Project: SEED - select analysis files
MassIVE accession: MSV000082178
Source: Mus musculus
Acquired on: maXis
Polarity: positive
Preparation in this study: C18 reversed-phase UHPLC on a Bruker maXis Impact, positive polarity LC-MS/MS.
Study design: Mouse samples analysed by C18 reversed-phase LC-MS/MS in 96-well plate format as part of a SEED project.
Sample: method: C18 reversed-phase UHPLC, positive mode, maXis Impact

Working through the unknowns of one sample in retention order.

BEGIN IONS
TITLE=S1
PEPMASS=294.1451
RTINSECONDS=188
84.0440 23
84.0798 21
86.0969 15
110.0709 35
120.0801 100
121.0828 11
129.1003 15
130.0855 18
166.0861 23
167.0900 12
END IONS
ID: Tentative formulas, best first: C14H20N3O4+ (score 0.65, explains 73%); C12H25NO5P+ (score 0.09, explains 72%). If right, neutral C14H19N3O4, [M+H]+. Under C14H20N3O4+: main product ions: 166.0861 C9H12NO2+, 130.0855 C6H12NO2+, 120.0801 C8H10N+, 110.0709 C5H8N3+, 86.0969 C5H12N+, 84.0798 C5H10N+, 84.0440 C4H6NO+.

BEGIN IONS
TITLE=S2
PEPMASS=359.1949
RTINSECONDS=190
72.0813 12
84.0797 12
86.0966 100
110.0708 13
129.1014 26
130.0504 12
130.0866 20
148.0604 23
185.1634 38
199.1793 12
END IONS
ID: Low-mass fragments fit 130.0866 C6H12NO2+, 86.0966 C5H12N+, 84.0797 C5H10N+, 72.0813 C4H10N+. Often a marker: 86.0966 (leucine or isoleucine immonium); isomers are possible.

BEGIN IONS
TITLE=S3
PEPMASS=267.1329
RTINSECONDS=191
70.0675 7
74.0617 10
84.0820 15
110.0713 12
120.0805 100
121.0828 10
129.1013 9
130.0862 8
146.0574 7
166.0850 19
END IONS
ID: [M+H]+ of C13H18N2O4; a weak lead is H-Thr-Phe-OH, CC(O)C(N)C(=O)NC(Cc1ccccc1)C(=O)O or something close to it. Class: Carboxylic acids and derivatives. (p = 0.58).
Peaks:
120.0805 = C8H10N+
129.1013 = C6H13N2O+
130.0862 = C6H12NO2+
166.0850 = C9H12NO2+
Ranked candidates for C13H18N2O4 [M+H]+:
11% H-Thr-Phe-OH, CC(O)C(N)C(=O)NC(Cc1ccccc1)C(=O)O
89% not listed

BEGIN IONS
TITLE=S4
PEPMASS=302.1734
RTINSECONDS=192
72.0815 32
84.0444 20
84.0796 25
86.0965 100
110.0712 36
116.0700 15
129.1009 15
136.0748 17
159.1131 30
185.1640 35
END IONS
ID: Low-mass fragments fit 116.0700 C5H10NO2+, 86.0965 C5H12N+, 84.0796 C5H10N+, 84.0444 C4H6NO+, 72.0815 C4H10N+. Often a marker: 86.0965 (leucine or isoleucine immonium), 84.0796 (lysine or pipecolate immonium), 84.0444 (glutamate or glutamine fragment); isomers are possible.

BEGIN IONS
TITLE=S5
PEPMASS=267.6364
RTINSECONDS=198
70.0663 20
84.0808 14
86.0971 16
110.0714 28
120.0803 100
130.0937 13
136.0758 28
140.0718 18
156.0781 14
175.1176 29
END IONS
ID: No confident match or formula.

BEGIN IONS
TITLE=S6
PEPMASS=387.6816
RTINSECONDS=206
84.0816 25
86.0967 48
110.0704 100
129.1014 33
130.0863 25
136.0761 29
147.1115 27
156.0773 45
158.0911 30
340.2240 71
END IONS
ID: Low-mass fragments fit 147.1115 C6H15N2O2+, 136.0761 C8H10NO+, 86.0967 C5H12N+, 84.0816 C5H10N+. Often a marker: 136.0761 (tyrosine immonium), 86.0967 (leucine or isoleucine immonium), 84.0816 (lysine or pipecolate immonium); isomers are possible.

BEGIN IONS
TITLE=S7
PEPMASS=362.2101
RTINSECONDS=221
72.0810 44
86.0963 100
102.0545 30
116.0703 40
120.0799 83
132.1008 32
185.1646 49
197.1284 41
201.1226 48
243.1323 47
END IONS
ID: C16H32N3O4S+; most likely C16H31N3O4S as [M+H]+. No structure assigned. (p = 0.87).
Peaks:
72.0810 = C4H10N+
86.0963 = C5H12N+
102.0545 = C4H8NO2+
116.0703 = C5H10NO2+
120.0799 = C8H10N+
132.1008 = C6H14NO2+
185.1646 = C10H21N2O+
197.1284 = C10H17N2O2+
201.1226 = C9H17N2O3+
243.1323 = C11H19N2O4+

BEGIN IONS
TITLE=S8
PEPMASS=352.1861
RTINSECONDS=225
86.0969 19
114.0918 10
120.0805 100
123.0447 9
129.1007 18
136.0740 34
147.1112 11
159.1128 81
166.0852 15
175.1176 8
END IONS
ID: C17H26N3O5+; most likely C17H25N3O5 as [M+H]+. No structure assigned. (p = 0.89).
Peaks:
86.0969 = C5H12N+
114.0918 = C6H12NO+
120.0805 = C8H10N+
123.0447 = C7H7O2+
129.1007 = C6H13N2O+
136.0740 = C8H10NO+
147.1112 = C6H15N2O2+
159.1128 = C7H15N2O2+
166.0852 = C9H12NO2+

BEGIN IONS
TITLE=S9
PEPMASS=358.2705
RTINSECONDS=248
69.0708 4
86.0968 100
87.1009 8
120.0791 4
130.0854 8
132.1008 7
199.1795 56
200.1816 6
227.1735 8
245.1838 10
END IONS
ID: C18H36N3O4+; most likely C18H35N3O4 as [M+H]+. No structure assigned. (p = 0.98).
Peaks:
69.0708 = C5H9+
86.0968 = C5H12N+
130.0854 = C6H12NO2+
132.1008 = C6H14NO2+
199.1795 = C11H23N2O+
227.1735 = C12H23N2O2+
245.1838 = C12H25N2O3+
Ranked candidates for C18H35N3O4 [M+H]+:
15% Leu-leu-leu, CC(C)CC(N)C(=O)NC(CC(C)C)C(=O)NC(CC(C)C)C(=O)O
4% Ile-Ile-Ile, CCC(C)C(N)C(=O)NC(C(=O)NC(C(=O)O)C(C)CC)C(C)CC
81% not listed

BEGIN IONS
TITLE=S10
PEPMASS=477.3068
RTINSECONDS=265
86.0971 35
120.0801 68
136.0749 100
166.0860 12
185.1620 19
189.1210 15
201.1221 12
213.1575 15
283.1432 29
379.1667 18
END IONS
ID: Low-mass fragments fit 120.0801 C8H10N+, 86.0971 C5H12N+. Often a marker: 120.0801 (phenylalanine immonium), 86.0971 (leucine or isoleucine immonium); isomers are possible.

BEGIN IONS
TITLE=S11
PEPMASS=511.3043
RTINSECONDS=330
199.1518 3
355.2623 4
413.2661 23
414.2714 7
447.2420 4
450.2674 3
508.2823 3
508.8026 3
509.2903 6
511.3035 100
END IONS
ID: Unassigned.

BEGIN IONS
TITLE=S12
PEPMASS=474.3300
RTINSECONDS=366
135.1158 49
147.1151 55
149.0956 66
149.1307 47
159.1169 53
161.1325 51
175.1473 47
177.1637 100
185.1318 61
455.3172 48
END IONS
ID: Tentative formulas, best first: C27H44N3O4+ (score 0.17, explains 91%). Low-mass fragments fit 161.1325 C12H17+, 159.1169 C12H15+, 135.1158 C10H15+.

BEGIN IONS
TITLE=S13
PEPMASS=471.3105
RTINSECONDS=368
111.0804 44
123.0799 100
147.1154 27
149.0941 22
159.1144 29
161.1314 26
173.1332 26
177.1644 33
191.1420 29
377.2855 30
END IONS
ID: Ion formula probably C29H43O5+. (p = 0.82).
Peaks:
111.0804 = C7H11O+
123.0799 = C8H11O+
147.1154 = C11H15+
161.1314 = C12H17+
177.1644 = C13H21+
191.1420 = C13H19O+

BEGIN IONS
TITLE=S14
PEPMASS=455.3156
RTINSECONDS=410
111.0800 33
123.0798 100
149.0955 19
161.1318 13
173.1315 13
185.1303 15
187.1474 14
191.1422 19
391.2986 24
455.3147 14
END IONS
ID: C29H43O4+; most likely C29H42O4 as [M+H]+. No structure assigned. (p = 0.73).
Peaks:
111.0800 = C7H11O+
123.0798 = C8H11O+
149.0955 = C10H13O+
161.1318 = C12H17+
173.1315 = C13H17+
185.1303 = C14H17+
187.1474 = C14H19+
191.1422 = C13H19O+
391.2986 = C28H39O+ loss of CH2O2 + H2O
455.3147 = precursor

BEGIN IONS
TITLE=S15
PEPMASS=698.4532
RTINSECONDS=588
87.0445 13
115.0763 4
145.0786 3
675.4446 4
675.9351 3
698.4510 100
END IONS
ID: Likely siloxane background ion. A better scan would help confirm this. (p = 0.93)

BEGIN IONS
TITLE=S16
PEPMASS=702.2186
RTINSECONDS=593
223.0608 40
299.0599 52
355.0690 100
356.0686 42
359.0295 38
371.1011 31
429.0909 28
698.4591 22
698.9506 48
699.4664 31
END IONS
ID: Likely siloxane background ion. (p = 0.95)

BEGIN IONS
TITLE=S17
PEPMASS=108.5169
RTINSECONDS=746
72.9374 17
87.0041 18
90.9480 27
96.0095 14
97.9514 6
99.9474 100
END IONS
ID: Likely inorganic or metal-containing ion. (p = 0.80)
